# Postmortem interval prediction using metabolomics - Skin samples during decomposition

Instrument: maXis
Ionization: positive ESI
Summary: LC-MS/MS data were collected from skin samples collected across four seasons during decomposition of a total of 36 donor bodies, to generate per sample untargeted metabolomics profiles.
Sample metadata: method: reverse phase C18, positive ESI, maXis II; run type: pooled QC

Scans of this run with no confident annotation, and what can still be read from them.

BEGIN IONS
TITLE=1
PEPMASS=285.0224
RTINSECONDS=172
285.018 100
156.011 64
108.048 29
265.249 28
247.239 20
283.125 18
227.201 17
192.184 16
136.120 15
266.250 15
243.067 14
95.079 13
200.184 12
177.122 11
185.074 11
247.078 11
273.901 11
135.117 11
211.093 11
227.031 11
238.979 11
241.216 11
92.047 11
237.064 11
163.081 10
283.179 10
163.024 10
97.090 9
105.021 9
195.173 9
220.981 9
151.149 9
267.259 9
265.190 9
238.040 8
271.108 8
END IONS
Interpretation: [M+H]+ of C10H9ClN4O2S; best candidate, uncertain: Sulfachloropyridazine, Nc1ccc(S(=O)(=O)Nc2ccc(Cl)nn2)cc1. Some main peaks are unassigned, so the spectrum may be mixed.

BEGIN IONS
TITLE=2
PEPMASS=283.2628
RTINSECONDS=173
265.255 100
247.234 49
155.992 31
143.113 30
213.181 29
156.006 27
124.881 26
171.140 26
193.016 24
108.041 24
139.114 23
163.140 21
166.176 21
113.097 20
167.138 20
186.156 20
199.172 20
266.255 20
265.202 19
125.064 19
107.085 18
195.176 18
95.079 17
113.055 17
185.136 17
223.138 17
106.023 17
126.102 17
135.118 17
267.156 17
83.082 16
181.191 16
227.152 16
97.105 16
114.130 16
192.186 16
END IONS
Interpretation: Tentative composition C18H35O2+. Some main peaks are unassigned, so the spectrum may be mixed.

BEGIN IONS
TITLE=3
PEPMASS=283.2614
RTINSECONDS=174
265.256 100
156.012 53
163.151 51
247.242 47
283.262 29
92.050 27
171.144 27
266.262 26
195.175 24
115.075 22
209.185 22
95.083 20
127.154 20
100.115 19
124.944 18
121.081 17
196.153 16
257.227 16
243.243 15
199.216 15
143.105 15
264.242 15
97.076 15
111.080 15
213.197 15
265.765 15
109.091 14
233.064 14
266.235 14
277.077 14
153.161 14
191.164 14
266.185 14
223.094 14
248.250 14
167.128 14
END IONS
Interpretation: Tentative composition C18H35O2+. Some main peaks are unassigned, so the spectrum may be mixed.

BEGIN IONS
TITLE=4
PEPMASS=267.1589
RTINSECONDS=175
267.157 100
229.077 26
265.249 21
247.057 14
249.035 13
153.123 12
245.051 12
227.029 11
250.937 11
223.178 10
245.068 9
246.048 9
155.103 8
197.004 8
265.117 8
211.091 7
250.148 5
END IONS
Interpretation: Tentative composition C15H23O4+. This scan alone may not settle the call.

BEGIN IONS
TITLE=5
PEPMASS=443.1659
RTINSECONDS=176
233.077 100 C11H14NaO4+
234.080 16
233.026 11
181.153 8
381.225 7
299.066 6
399.055 6
233.002 6
315.089 5 C17H15O6+ (C5H13NaO2 lost)
259.038 5
247.068 5
421.196 5
423.163 5
357.230 5
290.071 4
405.150 4
343.169 3
END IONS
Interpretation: Ion formula C22H28NaO8+; adduct and structure open. This scan alone may not settle the call. Confidence 0.95.

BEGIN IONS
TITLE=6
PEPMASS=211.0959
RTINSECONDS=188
149.059 100 C9H9O2+ (*CCOC(=O)c1ccccc1)
211.096 30 C11H15O4+ precursor
105.032 17 C7H5O+ benzoyl
85.098 6
150.068 6
150.050 5
106.029 5
106.038 5
150.019 4
193.125 4
149.022 4
205.026 3
104.963 3
END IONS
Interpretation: [M+H]+ of C11H14O4, probably 2-(2-Hydroxyethoxy)ethyl benzoate, O=C(OCCOCCO)c1ccccc1. Class: Benzene and substituted derivatives. Confidence 0.73.
Structure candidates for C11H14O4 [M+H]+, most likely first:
  2-(2-Hydroxyethoxy)ethyl benzoate, O=C(OCCOCCO)c1ccccc1, p=73%
  something else, p=27%

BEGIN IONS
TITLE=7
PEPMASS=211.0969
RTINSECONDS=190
149.061 100 C9H9O2+ (*CCOC(=O)c1ccccc1)
105.036 43
211.096 24 C11H15O4+ precursor
150.064 17
193.126 5
193.158 5
151.074 4 C9H11O2+ (*CCOC(=O)c1ccccc1)
106.037 4
END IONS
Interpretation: [M+H]+ of C11H14O4, probably 2-(2-Hydroxyethoxy)ethyl benzoate, O=C(OCCOCCO)c1ccccc1. Class: Benzene and substituted derivatives. This scan alone may not settle the call. Confidence 0.76.
Structure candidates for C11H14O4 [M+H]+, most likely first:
  2-(2-Hydroxyethoxy)ethyl benzoate, O=C(OCCOCCO)c1ccccc1, p=76%
  something else, p=24%

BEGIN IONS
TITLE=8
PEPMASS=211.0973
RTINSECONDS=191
149.060 100 C9H9O2+ (*CCOC(=O)c1ccccc1)
105.034 55 C7H5O+ benzoyl
150.065 13
160.992 8
193.136 8
109.081 6
105.004 6
189.095 4
171.978 3
END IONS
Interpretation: [M+H]+ of C11H14O4, probably 2-(2-Hydroxyethoxy)ethyl benzoate, O=C(OCCOCCO)c1ccccc1. Class: Benzene and substituted derivatives. This scan alone may not settle the call. Confidence 0.74.
Structure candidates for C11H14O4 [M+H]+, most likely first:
  2-(2-Hydroxyethoxy)ethyl benzoate, O=C(OCCOCCO)c1ccccc1, p=74%
  something else, p=26%

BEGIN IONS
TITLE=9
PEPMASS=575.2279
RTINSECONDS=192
365.138 100
337.104 67
261.113 28 C15H17O4+
366.138 26
233.080 9
338.114 7
367.150 7 C20H24NaO5+
337.039 6
319.197 4
379.038 4
401.143 4
541.180 4
365.226 3
262.107 3
END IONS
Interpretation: Ion C31H36NaO9+, likely [M+Na]+ of C31H36O9; structure open. Confidence 0.77.

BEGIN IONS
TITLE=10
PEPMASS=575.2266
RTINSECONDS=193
365.135 100
337.107 72
261.110 26
366.144 23
233.081 12
233.045 11 C12H9O5+
338.109 10
367.142 7 C18H23O8+
234.082 6
262.115 6
339.217 4
259.093 4
258.178 4
340.126 3
243.096 3
366.024 3
339.095 3
END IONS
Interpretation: Ion C31H36NaO9+, likely [M+Na]+ of C31H36O9; structure open. Confidence 0.77.

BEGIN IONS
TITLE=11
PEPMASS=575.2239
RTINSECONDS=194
365.136 100
337.104 37
261.109 17 C13H18NaO4+
338.113 17
366.126 11
233.075 9
234.028 4
367.225 3
203.022 3
262.108 3
367.145 3
END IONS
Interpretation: Ion C31H36NaO9+, likely [M+Na]+ of C31H36O9; structure open. Confidence 0.76.

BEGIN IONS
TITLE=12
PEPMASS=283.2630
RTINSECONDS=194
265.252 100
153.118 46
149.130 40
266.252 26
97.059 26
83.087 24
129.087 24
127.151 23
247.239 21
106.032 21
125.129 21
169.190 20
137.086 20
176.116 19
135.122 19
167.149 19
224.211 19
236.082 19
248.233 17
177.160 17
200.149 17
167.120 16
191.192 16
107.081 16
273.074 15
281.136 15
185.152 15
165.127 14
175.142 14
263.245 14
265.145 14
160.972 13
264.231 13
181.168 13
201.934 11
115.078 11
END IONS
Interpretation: Ion formula C18H35O2+; adduct and structure open. Some main peaks are unassigned, so the spectrum may be mixed.

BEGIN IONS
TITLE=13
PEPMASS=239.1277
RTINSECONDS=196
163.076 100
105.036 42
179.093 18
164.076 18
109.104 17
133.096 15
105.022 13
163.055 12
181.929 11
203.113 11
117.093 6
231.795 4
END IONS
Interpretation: Ion formula C13H19O4+; adduct and structure open. This scan alone may not settle the call. Some main peaks are unassigned, so the spectrum may be mixed.

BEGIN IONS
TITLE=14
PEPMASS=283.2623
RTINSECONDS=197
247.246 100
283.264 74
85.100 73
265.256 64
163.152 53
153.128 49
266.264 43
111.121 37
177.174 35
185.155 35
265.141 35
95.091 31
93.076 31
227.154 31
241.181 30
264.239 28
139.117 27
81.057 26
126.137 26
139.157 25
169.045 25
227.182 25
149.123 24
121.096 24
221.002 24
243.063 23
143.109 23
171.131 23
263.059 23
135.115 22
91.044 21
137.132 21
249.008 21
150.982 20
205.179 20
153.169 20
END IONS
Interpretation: Tentative composition C18H35O2+. Some main peaks are unassigned, so the spectrum may be mixed.

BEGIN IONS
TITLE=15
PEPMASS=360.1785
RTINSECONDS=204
163.076 100 C10H11O2+ (C10H15NO3 lost)
164.080 23
105.034 17 C7H5O+
163.023 12
228.067 7 C13H10NO3+ (C7H16O2 lost)
339.224 7
101.058 6
237.075 6 C12H13O5+ (C8H13N lost)
249.129 6 C18H17O+ (C2H9NO4 lost)
331.143 6
336.231 4
323.192 4
193.091 4
357.245 4
164.035 3
END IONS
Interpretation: [M+NH4]+ of C20H22O5; best candidate, uncertain: Di(propylene glycol) dibenzoate, CC(COCC(C)OC(=O)c1ccccc1)OC(=O)c1ccccc1. Class: Benzene and substituted derivatives. Confidence 0.60.
Structure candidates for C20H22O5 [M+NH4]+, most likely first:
  Di(propylene glycol) dibenzoate, CC(COCC(C)OC(=O)c1ccccc1)OC(=O)c1ccccc1, p=60%
  2-(2-benzoyloxypropoxy)propyl benzoate, CC(COC(=O)c1ccccc1)OCC(C)OC(=O)c1ccccc1, p=14%
  2-(1-benzoyloxypropan-2-yloxy)propyl benzoate, CC(COC(=O)c1ccccc1)OC(C)COC(=O)c1ccccc1, p=6%
  3-(3-benzoyloxypropoxy)propyl benzoate, O=C(OCCCOCCCOC(=O)c1ccccc1)c1ccccc1, p=4%
  something else, p=16%

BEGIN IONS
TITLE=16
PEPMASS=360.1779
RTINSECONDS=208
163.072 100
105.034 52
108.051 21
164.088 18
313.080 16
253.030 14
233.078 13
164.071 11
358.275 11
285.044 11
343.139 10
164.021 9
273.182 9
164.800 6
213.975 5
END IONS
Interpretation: Tentative composition C20H26NO5+. Some main peaks are unassigned, so the spectrum may be mixed.
